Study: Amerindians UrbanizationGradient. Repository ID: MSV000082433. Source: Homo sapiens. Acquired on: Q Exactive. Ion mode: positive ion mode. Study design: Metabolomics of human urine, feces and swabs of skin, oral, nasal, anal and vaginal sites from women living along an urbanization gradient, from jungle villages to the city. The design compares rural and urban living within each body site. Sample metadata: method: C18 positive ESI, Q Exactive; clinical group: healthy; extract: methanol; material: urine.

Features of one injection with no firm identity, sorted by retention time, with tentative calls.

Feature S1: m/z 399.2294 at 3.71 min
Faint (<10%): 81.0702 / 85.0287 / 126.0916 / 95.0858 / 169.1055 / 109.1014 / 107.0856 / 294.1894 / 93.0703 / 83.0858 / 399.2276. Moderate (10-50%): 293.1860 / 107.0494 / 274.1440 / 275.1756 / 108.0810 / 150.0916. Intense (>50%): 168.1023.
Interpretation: Fragment formulas: 293.1860 C16H25N2O3+, 168.1023 C9H14NO2+, 107.0494 C7H7O+. Ion C23H31N2O4+, likely [M+H]+ of C23H30N2O4; structure open.

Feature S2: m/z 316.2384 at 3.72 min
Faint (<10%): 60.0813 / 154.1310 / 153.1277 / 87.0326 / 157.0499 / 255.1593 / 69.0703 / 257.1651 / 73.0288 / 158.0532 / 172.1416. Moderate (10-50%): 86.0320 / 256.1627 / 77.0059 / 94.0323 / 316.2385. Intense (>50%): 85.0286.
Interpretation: Low-mass fragments fit 153.1277 C10H17O+, 85.0286 C4H5O2+, 60.0813 C3H10N+. Possible markers: 85.0286 (the acylcarnitine marker).

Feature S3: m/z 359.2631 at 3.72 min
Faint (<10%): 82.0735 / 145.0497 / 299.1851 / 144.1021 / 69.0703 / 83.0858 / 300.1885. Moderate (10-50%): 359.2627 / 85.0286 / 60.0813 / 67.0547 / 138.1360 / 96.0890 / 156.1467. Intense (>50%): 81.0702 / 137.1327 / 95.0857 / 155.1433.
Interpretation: Low-mass fragments fit 137.1327 C10H17+, 95.0857 C7H11+, 81.0702 C6H9+.

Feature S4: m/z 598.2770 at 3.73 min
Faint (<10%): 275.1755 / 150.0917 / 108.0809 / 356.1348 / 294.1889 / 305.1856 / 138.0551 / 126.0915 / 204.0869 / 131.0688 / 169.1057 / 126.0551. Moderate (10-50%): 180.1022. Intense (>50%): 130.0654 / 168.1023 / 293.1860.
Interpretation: Low-mass fragments fit 150.0917 C9H12NO+, 130.0654 C9H8N+, 108.0809 C7H10N+. Possible markers: 130.0654 (indole methylene).

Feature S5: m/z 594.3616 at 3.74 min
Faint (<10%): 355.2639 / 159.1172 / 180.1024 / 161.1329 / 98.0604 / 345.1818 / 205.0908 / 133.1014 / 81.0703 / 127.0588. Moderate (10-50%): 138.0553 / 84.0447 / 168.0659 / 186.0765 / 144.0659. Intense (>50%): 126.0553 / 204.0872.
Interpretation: Peaks explained: 204.0872 C8H14NO5+, 186.0765 C8H12NO4+, 168.0659 C8H10NO3+, 138.0553 C7H8NO2+, 126.0553 C6H8NO2+, 84.0447 C4H6NO+. Tentatively CC(=O)NC1C(OC2C=C3CC(O)CCC3(C)C3CCC4(C)C(C(C)CCC(=O)O)CCC4C23)OC(CO)C(O)C1O or a related isomer (C32H51NO9, [M+H]+). Class: Steroids and steroid derivatives.
Structure candidates, most likely first: 0.34 CC(=O)NC1C(OC2C=C3CC(O)CCC3(C)C3CCC4(C)C(C(C)CCC(=O)O)CCC4C23)OC(CO)C(O)C1O as [M+H]+ | 0.08 CC(=O)NC1C(OC2CCC3(C)C(C2)C(O)C(O)C2C4CCC(C(C)CCC(=O)O)C4(C)CCC23)OC(CO)C(O)C1O as [M+H-H2O]+ | 0.58 not listed

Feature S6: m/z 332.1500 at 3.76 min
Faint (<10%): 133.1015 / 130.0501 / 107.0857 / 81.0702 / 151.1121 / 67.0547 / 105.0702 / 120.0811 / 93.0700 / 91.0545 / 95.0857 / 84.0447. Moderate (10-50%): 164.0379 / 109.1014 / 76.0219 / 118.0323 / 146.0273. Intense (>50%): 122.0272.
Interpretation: Low-mass fragments fit 133.1015 C10H13+, 130.0501 C5H8NO3+, 109.1014 C8H13+.

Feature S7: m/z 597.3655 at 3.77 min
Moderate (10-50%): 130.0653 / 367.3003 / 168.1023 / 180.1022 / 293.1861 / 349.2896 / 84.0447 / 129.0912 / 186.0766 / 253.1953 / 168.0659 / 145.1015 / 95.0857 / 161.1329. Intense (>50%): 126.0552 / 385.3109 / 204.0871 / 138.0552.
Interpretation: Main product ions: 385.3109 C26H41O2+, 367.3003 C26H39O+, 129.0912 C7H13O2+. Tentative composition C32H53O10+. Much of the strong signal is not assigned to this ion.

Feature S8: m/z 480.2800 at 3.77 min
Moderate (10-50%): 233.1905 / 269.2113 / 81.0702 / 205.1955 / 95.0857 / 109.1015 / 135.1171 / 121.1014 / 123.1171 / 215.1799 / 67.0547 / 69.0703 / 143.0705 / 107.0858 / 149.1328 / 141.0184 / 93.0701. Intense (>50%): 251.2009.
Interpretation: Main product ions: 269.2113 C16H29O3+, 251.2009 C16H27O2+, 233.1905 C16H25O+. Ion C22H42NO10+, likely [M+NH4]+ of C22H38O10; structure open.

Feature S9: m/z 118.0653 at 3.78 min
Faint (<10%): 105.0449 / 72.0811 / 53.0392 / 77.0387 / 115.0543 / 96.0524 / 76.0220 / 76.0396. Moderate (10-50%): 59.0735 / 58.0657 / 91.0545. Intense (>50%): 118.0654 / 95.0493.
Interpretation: Mass differences fit HCN to 91.0545. Fragments: 91.0545 C7H7+, 53.0392 C4H5+. Composition C8H8N+; not identified further.

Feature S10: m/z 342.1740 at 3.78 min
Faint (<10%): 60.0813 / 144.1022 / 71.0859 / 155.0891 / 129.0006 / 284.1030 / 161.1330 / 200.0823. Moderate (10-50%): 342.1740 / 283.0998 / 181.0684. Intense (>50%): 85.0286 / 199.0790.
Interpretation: Mass differences fit C3H9N to 283.0998. Tentative composition C17H28NO4S+. Another ion of the same compound would help confirm this.

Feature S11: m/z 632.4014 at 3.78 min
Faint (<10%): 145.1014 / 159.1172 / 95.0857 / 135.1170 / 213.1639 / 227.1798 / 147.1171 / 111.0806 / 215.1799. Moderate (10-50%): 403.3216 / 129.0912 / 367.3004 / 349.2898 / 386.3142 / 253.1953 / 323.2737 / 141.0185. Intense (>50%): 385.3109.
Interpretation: Peaks explained: 403.3216 C26H43O3+, 253.1953 C19H25+, 129.0912 C7H13O2+. Ion C32H58NO11+, likely [M+NH4]+ of C32H54O11; structure open.

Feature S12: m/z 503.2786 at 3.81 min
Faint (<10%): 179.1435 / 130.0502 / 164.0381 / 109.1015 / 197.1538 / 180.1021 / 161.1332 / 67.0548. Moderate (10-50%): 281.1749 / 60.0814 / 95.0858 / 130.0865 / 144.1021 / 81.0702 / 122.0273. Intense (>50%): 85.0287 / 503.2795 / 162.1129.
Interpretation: Fragment formulas: 281.1749 C16H25O4+, 162.1129 C7H16NO3+, 85.0287 C4H5O2+. Tentative composition C24H43N2O7S+.
Structure candidates for C24H42N2O7S [M+H]+, most likely first: 0.10 CCCCCCCC=CC(CC(=O)OC(CC(=O)[O-])C[N+](C)(C)C)SCC(NC(C)=O)C(=O)O (in silico) | 0.04 CCCCCCCC=CC(CC(=O)OC(CCC(=O)[O-])[N+](C)(C)C)SCC(NC(C)=O)C(=O)O (in silico) | 0.86 not listed

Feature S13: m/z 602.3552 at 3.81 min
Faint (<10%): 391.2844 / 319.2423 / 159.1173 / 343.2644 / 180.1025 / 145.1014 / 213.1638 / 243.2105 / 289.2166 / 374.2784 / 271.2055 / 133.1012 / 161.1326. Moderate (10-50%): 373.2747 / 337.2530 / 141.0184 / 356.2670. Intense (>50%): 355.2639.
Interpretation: Main product ions: 391.2844 C24H39O4+, 373.2747 C24H37O3+, 343.2644 C23H35O2+, 319.2423 C24H31+, 159.1173 C12H15+, 141.0184 C6H5O4+. Composition C30H52NO11+; not identified further. Much of the strong signal is not assigned to this ion.

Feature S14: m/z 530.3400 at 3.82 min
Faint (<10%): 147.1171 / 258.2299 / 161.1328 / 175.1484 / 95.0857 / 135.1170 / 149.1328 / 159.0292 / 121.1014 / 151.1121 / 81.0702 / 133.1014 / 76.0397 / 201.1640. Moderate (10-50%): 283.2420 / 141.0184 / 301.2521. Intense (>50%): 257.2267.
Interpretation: Low-mass fragments fit 161.1328 C12H17+, 147.1171 C11H15+, 95.0857 C7H11+.

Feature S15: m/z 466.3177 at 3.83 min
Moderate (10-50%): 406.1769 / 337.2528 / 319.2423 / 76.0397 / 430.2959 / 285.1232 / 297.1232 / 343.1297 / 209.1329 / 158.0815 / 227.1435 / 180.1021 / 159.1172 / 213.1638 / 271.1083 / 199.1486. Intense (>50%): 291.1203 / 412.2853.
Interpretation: Mass differences fit 2 H2O to 430.2959, 3 H2O to 412.2853. Peaks explained: 412.2853 C26H38NO3+, 337.2528 C24H33O+, 319.2423 C24H31+. Composition C26H44NO6+; not identified further. Class: Steroids and steroid derivatives.

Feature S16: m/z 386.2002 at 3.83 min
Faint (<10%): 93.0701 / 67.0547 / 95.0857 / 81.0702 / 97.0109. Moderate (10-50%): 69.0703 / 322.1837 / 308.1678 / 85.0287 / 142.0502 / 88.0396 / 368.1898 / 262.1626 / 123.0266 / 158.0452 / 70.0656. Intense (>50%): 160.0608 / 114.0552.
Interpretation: Mass differences fit H2O to 368.1898, CH2O2 + H2O to 322.1837. Peaks explained: 160.0608 C6H10NO4+, 114.0552 C5H8NO2+, 69.0703 C5H9+. Tentative composition C19H32NO5S+.

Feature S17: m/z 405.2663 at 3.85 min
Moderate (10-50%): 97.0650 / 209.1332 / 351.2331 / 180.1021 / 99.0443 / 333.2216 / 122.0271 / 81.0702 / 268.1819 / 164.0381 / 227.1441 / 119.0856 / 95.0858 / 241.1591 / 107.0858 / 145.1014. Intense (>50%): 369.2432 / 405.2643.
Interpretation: Fragment formulas: 369.2432 C24H33O3+, 209.1332 C16H17+, 97.0650 C6H9O+. Tentatively 7alpha,12alpha-dihydroxy-3-oxochol-4-en-24-oate, CC(CCC(=O)O)C1CCC2C3C(O)CC4=CC(=O)CCC4(C)C3CC(O)C12C or a related isomer (C24H36O5, [M+H]+). Class: Steroids and steroid derivatives.
Structure candidates for C24H36O5 [M+H]+, most likely first: 0.36 7alpha,12alpha-dihydroxy-3-oxochol-4-en-24-oate, CC(CCC(=O)O)C1CCC2C3C(O)CC4=CC(=O)CCC4(C)C3CC(O)C12C | 0.12 3alpha,12alpha-Dihydroxy-6-oxo-5beta-chol-7-en-24-oic Acid, CC(CCC(=O)O)C1CCC2C3=CC(=O)C4CC(O)CCC4(C)C3CC(O)C21C | 0.52 not listed

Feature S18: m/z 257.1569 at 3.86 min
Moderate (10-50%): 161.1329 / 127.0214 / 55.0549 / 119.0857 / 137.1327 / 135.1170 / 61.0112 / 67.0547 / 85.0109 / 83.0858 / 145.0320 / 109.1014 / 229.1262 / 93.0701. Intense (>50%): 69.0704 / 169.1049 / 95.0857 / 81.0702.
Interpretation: Mass differences fit C2H4 to 229.1262. Fragment formulas: 169.1049 C10H17S+, 161.1329 C12H17+, 127.0214 C6H7OS+, 95.0857 C7H11+, 81.0702 C6H9+, 69.0704 C5H9+. Tentative composition C14H25O2S+.

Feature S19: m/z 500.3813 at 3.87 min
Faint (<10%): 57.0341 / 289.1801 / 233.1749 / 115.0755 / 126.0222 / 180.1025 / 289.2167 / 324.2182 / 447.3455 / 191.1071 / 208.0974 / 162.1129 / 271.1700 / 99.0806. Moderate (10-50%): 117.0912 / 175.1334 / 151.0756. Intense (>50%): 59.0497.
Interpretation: Fragments: 175.1334 C9H19O3+, 117.0912 C6H13O2+, 59.0497 C3H7O+. Tentatively PPG (8), CC(O)COC(C)COC(C)COC(C)COC(C)COC(C)COC(C)COC(C)CO (C24H50O9, [M+NH4]+). Class: Organooxygen compounds.
Structure candidates for C24H50O9 [M+NH4]+, most likely first: 0.70 PPG (8), CC(O)COC(C)COC(C)COC(C)COC(C)COC(C)COC(C)COC(C)CO | 0.06 CC(O)COC(C)COC(C)COC(C)COCC(C)OCC(C)OCC(C)OCC(C)O | 0.24 not listed

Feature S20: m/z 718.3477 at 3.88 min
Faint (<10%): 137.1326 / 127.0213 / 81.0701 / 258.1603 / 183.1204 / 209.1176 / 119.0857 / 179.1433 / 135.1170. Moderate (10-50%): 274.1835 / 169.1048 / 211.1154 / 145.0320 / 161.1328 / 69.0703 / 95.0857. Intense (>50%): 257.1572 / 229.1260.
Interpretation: Tentative formulas, best first: C34H56NO13S+, score 0.59. Under C34H56NO13S+: assigned ions: 257.1572 C14H25O2S+, 229.1260 C12H21O2S+.

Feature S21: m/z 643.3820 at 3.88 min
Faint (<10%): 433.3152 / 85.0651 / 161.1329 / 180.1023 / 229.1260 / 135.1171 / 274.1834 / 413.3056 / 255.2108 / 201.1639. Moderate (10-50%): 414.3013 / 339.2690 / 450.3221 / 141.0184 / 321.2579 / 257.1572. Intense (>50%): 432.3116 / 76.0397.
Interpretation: Assigned ions: 432.3116 C26H42NO4+, 76.0397 C2H6NO2+. Tentatively Glycochenodeoxycholic acid 3-glucuronide, CC(CCC(=O)NCC(=O)O)C1CCC2C3C(O)CC4CC(OC5OC(C(=O)O)C(O)C(O)C5O)CCC4(C)C3CCC12C or a related isomer (C32H51NO11, [M+NH4]+). Class: Steroids and steroid derivatives.
Structure candidates for C32H51NO11 [M+NH4]+, most likely first: 0.33 Glycochenodeoxycholic acid 3-glucuronide, CC(CCC(=O)NCC(=O)O)C1CCC2C3C(O)CC4CC(OC5OC(C(=O)O)C(O)C(O)C5O)CCC4(C)C3CCC12C | 0.67 not listed

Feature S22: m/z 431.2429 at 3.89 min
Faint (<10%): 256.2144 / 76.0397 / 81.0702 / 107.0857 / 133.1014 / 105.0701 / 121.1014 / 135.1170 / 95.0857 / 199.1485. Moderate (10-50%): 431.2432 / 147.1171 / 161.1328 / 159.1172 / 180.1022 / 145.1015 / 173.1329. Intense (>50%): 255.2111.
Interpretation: Mass differences fit C6H8O6 to 255.2111. Main product ions: 255.2111 C19H27+, 147.1171 C11H15+. [M+H-2H2O]+ of C25H38O8; probably Androsterone glucuronide, CC12CCC3C(CCC4CC(OC5OC(C(=O)O)C(O)C(O)C5O)CCC43C)C1CCC2=O or a near isomer. Class: Steroids and steroid derivatives.
Structure candidates for C25H38O8 [M+H-2H2O]+, most likely first: 0.81 Androsterone glucuronide, CC12CCC3C(CCC4CC(OC5OC(C(=O)O)C(O)C(O)C5O)CCC43C)C1CCC2=O | 0.06 5alpha-dihydrotestosterone 17-O-(beta-glucuronate), CC12CCC(=O)CC1CCC1C2CCC2(C)C(OC3OC(C(=O)O)C(O)C(O)C3O)CCC12 | 0.13 not listed

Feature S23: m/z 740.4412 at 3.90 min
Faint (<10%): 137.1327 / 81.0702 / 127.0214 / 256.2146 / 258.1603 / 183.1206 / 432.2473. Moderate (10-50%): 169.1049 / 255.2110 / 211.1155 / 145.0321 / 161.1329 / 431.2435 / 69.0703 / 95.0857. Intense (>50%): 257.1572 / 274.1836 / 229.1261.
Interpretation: Low-mass fragments fit 161.1329 C12H17+, 95.0857 C7H11+, 69.0703 C5H9+.

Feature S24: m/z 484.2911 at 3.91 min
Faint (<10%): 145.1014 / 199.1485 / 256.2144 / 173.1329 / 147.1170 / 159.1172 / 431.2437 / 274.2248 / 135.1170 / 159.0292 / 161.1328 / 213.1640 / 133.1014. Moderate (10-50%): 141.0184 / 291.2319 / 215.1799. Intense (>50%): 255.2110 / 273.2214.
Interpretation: Fragment formulas: 273.2214 C19H29O+, 255.2110 C19H27+, 141.0184 C6H5O4+. [M+NH4]+ of C25H38O8; probably Androsterone glucuronide, CC12CCC3C(CCC4CC(OC5OC(C(=O)O)C(O)C(O)C5O)CCC43C)C1CCC2=O or a near isomer. Class: Steroids and steroid derivatives.
Structure candidates for C25H38O8 [M+NH4]+, most likely first: 0.75 Androsterone glucuronide, CC12CCC3C(CCC4CC(OC5OC(C(=O)O)C(O)C(O)C5O)CCC43C)C1CCC2=O | 0.05 5alpha-dihydrotestosterone 17-O-(beta-glucuronate), CC12CCC(=O)CC1CCC1C2CCC2(C)C(OC3OC(C(=O)O)C(O)C(O)C3O)CCC12 | 0.20 not listed

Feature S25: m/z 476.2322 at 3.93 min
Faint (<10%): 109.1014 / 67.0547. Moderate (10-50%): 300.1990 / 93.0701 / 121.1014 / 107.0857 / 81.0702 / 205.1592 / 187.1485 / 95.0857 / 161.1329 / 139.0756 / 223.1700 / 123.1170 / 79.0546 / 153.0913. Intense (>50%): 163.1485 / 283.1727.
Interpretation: Mass differences fit C6H8O6 to 300.1990. Low-mass fragments fit 163.1485 C12H19+, 121.1014 C9H13+, 93.0701 C7H9+. Tentative formulas, best first: C22H38NO8S+, score 0.35.
